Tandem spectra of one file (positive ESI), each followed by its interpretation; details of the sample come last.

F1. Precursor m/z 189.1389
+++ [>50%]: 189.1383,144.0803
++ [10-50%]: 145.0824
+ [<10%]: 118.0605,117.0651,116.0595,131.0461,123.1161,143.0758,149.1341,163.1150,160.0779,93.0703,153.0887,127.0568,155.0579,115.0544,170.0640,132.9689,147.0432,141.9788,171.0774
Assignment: Losses from the precursor: C2H7N to 144.0803. Assigned ions: 144.0803 C10H10N+, 123.1161 C9H15+, 115.0544 C9H7+, 93.0703 C7H9+. C12H17N2+; most likely C12H16N2 as [M+H]+. No structure assigned. Estimated probability 0.87. tR 94 s.
Ranked candidates for C12H16N2 [M+H]+: 10% N,N-Dimethyltryptamine, CN(C)CCc1c[nH]c2ccccc12; 3% 2-Methyl Gramine, Cc1[nH]c2ccccc2c1CN(C)C; 87% other

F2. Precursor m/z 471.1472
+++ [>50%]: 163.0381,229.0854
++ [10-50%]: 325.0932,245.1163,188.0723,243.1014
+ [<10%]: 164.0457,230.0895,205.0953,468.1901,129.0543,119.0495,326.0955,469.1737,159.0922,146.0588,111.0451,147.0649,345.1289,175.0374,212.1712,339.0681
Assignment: Assigned ions: 229.0854 C14H13O3+, 163.0381 C9H7O3+. C21H27O12+; most likely C21H26O12 as [M+H]+. No structure assigned. Estimated probability 0.79. tR 74 s.
Ranked candidates for C21H26O12 [M+H]+: 52% CC1OC(OCC2OC(Oc3ccc4ccc(=O)oc4c3)C(O)C(O)C2O)C(O)C(O)C1O; 8% CC1OC(OC2C(Oc3ccc4ccc(=O)oc4c3)OC(CO)C(O)C2O)C(O)C(O)C1O; 40% other

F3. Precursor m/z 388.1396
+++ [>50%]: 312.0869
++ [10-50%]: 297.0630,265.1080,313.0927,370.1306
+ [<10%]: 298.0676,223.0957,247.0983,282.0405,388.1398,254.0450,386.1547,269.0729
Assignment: Main product ions: 370.1306 C20H20NO6+, 312.0869 C17H14NO5+, 265.1080 C14H17O5+, 254.0450 C14H8NO4+, 223.0957 C12H15O4+. C20H22NO7+; most likely C20H21NO7 as [M+H]+. No structure assigned. Estimated probability 0.89. tR 200 s.

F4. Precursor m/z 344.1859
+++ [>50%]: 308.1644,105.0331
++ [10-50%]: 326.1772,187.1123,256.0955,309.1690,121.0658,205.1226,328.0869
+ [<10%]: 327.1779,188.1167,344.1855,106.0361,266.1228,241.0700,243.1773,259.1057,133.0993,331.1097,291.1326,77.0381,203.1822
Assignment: Losses from the precursor: 2 H2O to 308.1644. Tentative composition C20H26NO4+. A better scan would help confirm this. Estimated probability 0.76. tR 221 s.

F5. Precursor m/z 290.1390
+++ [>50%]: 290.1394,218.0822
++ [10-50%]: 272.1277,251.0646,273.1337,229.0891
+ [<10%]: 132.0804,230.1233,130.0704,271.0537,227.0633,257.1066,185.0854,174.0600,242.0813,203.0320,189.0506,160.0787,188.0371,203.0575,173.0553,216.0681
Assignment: Losses from the precursor: H2O to 272.1277. C16H20NO4+; most likely C16H19NO4 as [M+H]+. No structure assigned. Estimated probability 0.83. tR 157 s.
Ranked candidates for C16H19NO4 [M+H]+: 17% Balfourodine, COc1cccc2c(=O)c3c(n(C)c12)OC(C(C)(C)O)C3; 17% COc1cccc2c(=O)c3c(n(C)c12)OC(C)(C)C(O)C3; 6% COc1c2c(nc3c(OC)cccc13)OC(C(C)(C)O)C2; 60% other

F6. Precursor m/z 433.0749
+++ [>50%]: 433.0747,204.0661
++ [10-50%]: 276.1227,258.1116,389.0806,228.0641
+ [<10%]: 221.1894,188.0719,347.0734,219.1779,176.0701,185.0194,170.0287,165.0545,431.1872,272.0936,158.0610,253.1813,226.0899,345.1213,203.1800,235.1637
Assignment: Losses from the precursor: C3H2O3 to 347.0734. Ion formula C18H18NaO11+; adduct and structure open. Another ion of the same compound would help confirm this. tR 116 s.

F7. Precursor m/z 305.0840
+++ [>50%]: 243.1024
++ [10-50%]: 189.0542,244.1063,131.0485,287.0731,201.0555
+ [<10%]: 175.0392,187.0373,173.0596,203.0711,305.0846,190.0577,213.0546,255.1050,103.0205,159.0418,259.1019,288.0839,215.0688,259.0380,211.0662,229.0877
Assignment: Losses from the precursor: H2O to 287.0731. Candidate ion formulas, none certain: C16H17O4S+, score 0.34. tR 211 s.

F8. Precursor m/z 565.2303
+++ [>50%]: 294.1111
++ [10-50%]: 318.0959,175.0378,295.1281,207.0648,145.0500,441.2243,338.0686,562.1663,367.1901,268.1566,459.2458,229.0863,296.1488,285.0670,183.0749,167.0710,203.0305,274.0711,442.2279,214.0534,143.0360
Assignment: C32H34N2NaO6+; most likely C16H17NO3 as [2M+Na]+. No structure assigned. Another ion of the same compound would help confirm this. Estimated probability 0.90. tR 206 s.

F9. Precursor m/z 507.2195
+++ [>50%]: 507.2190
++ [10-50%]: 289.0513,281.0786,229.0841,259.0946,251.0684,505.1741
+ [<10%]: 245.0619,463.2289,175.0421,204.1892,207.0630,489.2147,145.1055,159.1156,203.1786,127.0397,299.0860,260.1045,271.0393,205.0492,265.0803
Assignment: Losses from the precursor: CO2 to 463.2289. By mass alone: 127.0397 C6H7O3+. tR 207 s.

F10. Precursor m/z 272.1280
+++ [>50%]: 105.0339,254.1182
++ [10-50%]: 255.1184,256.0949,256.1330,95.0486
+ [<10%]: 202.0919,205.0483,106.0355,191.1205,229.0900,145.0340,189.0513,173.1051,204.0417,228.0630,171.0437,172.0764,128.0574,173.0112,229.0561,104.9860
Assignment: Losses from the precursor: H2O to 254.1182. C16H18NO3+; most likely C16H17NO3 as [M+H]+. No structure assigned. Estimated probability 0.89. tR 206 s.
Ranked candidates for C16H17NO3 [M+H]+: 45% Tembamide, COc1ccc(C(O)CNC(=O)c2ccccc2)cc1; 4% [3-[1-hydroxy-2-(methylamino)ethyl]phenyl] benzoate, CNCC(O)c1cccc(OC(=O)c2ccccc2)c1; 51% other

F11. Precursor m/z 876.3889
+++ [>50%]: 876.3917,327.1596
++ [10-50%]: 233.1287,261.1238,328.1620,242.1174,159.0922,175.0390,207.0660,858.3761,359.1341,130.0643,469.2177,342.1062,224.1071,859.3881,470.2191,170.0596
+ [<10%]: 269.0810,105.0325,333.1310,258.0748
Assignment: Losses from the precursor: H2O to 858.3761. By mass alone: 130.0643 C9H8N+. tR 220 s.

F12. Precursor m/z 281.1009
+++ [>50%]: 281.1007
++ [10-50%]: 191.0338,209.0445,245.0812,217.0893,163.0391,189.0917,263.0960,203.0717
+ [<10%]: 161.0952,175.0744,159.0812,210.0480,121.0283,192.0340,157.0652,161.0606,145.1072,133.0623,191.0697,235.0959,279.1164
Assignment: Fragment formulas: 245.0812 C14H13O4+, 209.0445 C10H9O5+, 191.0338 C10H7O4+. C14H17O6+; most likely C14H16O6 as [M+H]+. No structure assigned. Estimated probability 0.72. tR 152 s.

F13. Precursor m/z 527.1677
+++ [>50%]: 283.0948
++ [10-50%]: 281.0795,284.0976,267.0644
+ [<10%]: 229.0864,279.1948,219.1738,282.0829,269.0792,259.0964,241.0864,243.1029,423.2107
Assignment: C29H28NaO8+; most likely C29H28O8 as [M+Na]+. No structure assigned. A better scan would help confirm this. Estimated probability 0.71. tR 232 s.

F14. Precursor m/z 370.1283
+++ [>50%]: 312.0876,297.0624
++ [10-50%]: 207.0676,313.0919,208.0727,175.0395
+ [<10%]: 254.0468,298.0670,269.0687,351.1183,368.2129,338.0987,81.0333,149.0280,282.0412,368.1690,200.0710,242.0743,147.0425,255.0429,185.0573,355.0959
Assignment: Peaks explained: 312.0876 C17H14NO5+, 282.0412 C15H8NO5+, 175.0395 C10H7O3+, 81.0333 C5H5O+. Tentative composition C20H20NO6+. Estimated probability 0.51. tR 199 s.

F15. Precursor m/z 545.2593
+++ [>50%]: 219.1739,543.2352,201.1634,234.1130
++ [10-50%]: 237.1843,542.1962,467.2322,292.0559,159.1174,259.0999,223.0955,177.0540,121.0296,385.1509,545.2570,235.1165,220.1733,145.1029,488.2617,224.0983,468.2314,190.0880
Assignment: Tentative composition C26H41O12+. tR 146 s.

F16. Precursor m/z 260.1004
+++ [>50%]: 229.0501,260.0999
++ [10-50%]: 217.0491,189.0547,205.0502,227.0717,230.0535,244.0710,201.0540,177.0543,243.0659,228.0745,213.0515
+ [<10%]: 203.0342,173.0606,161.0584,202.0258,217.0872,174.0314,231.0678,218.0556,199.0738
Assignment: C15H15O4+; most likely C15H14O4 as [M+H]+. No structure assigned. What was isolated is the M+1 isotope of that ion. Estimated probability 0.80. tR 206 s.

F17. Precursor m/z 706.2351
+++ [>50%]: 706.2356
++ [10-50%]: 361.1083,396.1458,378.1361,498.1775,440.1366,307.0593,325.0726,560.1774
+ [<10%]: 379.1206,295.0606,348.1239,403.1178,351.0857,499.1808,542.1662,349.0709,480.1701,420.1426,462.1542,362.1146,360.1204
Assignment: Losses from the precursor: C6H10O4 to 560.1774. Candidate ion formulas, none certain: C33H40NO16+, score 0.78. tR 147 s.

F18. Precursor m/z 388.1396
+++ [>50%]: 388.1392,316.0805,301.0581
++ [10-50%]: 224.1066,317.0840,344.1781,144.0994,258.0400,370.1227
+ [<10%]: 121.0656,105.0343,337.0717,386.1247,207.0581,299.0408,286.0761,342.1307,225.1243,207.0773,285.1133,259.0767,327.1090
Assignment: Tentative composition C20H22NO7+. Estimated probability 0.84. tR 154 s.
Ranked candidates for C20H21NO7 [M+H]+: 37% Dihydroxycitracridone I, COc1c(O)ccc2c(=O)c3c(O)cc4c(c3n(C)c12)C(O)C(O)C(C)(C)O4; 63% other

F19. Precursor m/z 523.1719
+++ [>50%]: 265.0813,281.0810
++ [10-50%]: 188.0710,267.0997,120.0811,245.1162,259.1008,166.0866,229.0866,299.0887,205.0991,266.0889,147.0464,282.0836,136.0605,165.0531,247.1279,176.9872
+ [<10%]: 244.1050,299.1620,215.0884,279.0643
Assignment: By mass alone: 120.0811 C8H10N+. Often a marker: 120.0811 (phenylalanine immonium); isomers are possible. tR 48 s.

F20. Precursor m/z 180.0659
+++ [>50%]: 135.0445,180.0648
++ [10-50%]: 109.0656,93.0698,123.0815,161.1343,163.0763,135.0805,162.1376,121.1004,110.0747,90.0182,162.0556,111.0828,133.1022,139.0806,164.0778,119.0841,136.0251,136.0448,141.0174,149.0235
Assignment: Losses from the precursor: H2O to 162.0556, CH5N to 149.0235, CH3NO to 135.0445. C9H10NO3+; most likely C9H9NO3 as [M+H]+. No structure assigned. tR 124 s.

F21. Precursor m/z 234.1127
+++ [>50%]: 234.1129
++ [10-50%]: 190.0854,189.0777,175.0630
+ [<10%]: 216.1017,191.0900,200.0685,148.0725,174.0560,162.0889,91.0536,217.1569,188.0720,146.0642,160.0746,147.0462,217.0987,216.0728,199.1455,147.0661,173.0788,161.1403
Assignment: Losses from the precursor: H2O to 216.1017. Ion formula C13H16NO3+; adduct and structure open. A better scan would help confirm this. Estimated probability 0.97. tR 91 s.

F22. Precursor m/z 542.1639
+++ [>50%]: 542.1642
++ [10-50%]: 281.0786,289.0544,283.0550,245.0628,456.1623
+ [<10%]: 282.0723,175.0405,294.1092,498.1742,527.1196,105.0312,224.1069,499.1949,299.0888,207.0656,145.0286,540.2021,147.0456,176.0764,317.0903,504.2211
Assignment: Losses from the precursor: CO2 to 498.1742, C3H2O3 to 456.1623. Tentative composition C25H29NNaO11+. Estimated probability 0.60. tR 185 s.

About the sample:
Organism: Citrus sinensis
Instrument: maXis 4G
Preparation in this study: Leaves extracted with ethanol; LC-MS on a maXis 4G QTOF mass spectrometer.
Method: maXis 4G LC-MS
Material: leaf
Extract: ethanol
Data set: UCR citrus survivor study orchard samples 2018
